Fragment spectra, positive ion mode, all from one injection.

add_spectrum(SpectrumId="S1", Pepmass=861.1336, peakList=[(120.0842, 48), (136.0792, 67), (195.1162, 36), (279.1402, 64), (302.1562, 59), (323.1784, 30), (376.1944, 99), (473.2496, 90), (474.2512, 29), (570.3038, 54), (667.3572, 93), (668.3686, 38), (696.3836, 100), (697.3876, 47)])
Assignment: No formula scored well. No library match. It comes off at 4.5 min.

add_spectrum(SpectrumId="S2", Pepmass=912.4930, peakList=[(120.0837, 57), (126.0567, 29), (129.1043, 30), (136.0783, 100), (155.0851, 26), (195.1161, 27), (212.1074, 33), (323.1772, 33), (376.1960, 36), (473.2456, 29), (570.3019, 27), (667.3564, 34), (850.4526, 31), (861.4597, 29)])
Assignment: Small ions: 129.1043 C6H13N2O+. No formula scored well. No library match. It comes off at 4.5 min.

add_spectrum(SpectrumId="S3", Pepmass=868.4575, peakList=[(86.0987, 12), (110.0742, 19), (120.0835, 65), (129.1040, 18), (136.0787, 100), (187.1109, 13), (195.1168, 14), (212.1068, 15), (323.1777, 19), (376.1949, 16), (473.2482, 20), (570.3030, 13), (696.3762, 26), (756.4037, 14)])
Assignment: No formula scored well. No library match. It comes off at 4.5 min.

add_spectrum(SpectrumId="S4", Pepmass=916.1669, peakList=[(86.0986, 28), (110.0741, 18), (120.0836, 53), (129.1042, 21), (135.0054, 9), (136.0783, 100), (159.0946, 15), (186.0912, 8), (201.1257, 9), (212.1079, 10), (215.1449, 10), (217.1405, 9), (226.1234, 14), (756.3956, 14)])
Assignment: Small ions: 129.1042 C6H13N2O+, 86.0986 C5H12N+. Often a marker: 86.0986 (leucine or isoleucine immonium); isomers are possible. No formula scored well. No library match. It comes off at 4.7 min.

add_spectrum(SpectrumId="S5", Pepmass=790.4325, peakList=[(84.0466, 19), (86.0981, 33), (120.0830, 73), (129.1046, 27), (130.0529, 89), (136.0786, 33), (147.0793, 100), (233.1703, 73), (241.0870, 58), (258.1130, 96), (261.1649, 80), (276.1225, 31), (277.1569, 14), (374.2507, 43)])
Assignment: Small ions: 129.1046 C6H13N2O+, 86.0981 C5H12N+. Often a marker: 86.0981 (leucine or isoleucine immonium); isomers are possible. No formula scored well. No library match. It comes off at 5.1 min.

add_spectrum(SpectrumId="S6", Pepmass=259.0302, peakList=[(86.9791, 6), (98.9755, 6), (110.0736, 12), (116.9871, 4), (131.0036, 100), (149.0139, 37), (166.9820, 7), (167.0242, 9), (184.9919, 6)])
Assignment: Reads as metal adduct ion. (p = 0.82). It comes off at 5.1 min.

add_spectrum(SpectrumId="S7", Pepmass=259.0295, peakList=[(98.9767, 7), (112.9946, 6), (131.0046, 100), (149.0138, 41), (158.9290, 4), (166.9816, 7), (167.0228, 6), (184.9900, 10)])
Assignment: Reads as metal adduct ion. (p = 0.82). It comes off at 5.5 min.

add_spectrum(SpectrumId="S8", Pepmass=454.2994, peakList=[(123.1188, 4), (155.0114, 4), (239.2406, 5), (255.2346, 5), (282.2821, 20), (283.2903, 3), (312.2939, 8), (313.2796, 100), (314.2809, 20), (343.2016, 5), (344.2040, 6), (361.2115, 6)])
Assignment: Likely the lipid LPE 16:0 (C21H44NO7P, [M+H]+). It comes off at 6.5 min.

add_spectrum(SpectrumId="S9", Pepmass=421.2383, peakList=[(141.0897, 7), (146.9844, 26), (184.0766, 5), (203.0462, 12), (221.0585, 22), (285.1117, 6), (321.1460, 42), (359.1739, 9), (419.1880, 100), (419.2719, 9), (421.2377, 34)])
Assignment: Likely formula C18H39O7P ([M+Na]+, ion C18H39NaO7P+). Likely class: Organic phosphoric acids and derivatives. A better scan would help confirm this. (p = 0.91). It comes off at 6.8 min.
Chance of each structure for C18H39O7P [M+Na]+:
- Tri(butoxyethyl)phosphate, CCCCOCCOP(=O)(OCCOCCCC)OCCOCCCC 16%
- other 84%
Fragment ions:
- 141.0897 C6H14NaO2+
- 146.9844 C4H4O4P+
- 285.1117 C10H22O7P+
- 321.1460 C12H27NaO6P+
- 421.2377 precursor

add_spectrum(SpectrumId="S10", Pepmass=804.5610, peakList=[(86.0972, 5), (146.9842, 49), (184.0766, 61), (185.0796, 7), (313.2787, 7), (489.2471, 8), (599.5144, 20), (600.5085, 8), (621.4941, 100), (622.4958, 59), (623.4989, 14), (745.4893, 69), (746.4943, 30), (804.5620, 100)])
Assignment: Likely formula C44H80NO8P ([M+Na]+, ion C44H80NNaO8P+). Likely class: Glycerophospholipids. (p = 0.82). It comes off at 6.9 min.
Fragment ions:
- 86.0972 C5H12N+
- 146.9842 C4H4O4P+
- 184.0766 C12H10NO+
- 745.4893 C41H71NaO8P+ loss of C3H9N
- 804.5620 precursor

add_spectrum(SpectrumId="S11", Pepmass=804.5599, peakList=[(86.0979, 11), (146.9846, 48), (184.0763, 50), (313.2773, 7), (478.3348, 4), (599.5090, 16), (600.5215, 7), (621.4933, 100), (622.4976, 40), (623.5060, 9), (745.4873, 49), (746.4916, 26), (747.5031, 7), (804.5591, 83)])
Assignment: Likely formula C44H80NO8P ([M+Na]+, ion C44H80NNaO8P+). Likely class: Glycerophospholipids. (p = 0.81). It comes off at 6.9 min.
Fragment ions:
- 86.0979 C5H12N+
- 146.9846 C4H4O4P+
- 184.0763 C12H10NO+
- 313.2773 C19H37O3+
- 745.4873 C41H71NaO8P+ loss of C3H9N
- 747.5031 C41H73NaO8P+ loss of C3H7N
- 804.5591 precursor

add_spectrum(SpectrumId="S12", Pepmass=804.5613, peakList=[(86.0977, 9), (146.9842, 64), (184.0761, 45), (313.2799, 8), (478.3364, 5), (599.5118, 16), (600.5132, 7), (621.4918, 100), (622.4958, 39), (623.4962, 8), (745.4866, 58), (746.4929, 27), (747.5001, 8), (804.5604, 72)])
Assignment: Likely formula C44H80NO8P ([M+Na]+, ion C44H80NNaO8P+). Likely class: Glycerophospholipids. (p = 0.82). It comes off at 7.2 min.
Fragment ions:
- 86.0977 C5H12N+
- 745.4866 C41H71NaO8P+ loss of C3H9N
- 747.5001 C41H73NaO8P+ loss of C3H7N
- 804.5604 precursor

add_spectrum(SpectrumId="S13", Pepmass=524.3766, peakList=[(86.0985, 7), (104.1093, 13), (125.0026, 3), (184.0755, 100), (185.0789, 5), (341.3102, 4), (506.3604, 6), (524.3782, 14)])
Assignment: Composition C26H55NO7P+; not identified further. Likely class: Glycerophospholipids. A better scan would help confirm this. (p = 0.95). It comes off at 7.3 min.
Fragment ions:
- 86.0985 C5H12N+
- 506.3604 C26H53NO6P+ loss of H2O
- 524.3782 precursor

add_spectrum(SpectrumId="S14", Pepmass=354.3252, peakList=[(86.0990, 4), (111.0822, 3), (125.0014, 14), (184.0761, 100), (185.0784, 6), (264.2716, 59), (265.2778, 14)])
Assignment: No formula scored well. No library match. It comes off at 7.3 min.

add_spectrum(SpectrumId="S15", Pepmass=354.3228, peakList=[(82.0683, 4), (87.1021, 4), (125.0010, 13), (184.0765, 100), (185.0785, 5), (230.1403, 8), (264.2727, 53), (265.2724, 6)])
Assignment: No formula scored well. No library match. It comes off at 7.4 min.

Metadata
Species: Homo sapiens
Instrument: maXis
Study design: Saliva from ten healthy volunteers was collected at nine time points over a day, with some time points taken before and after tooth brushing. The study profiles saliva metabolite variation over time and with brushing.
Sample metadata: time: time point 7; extract: methanol; material: saliva
Study: SEED - Saliva Metabolomics
MassIVE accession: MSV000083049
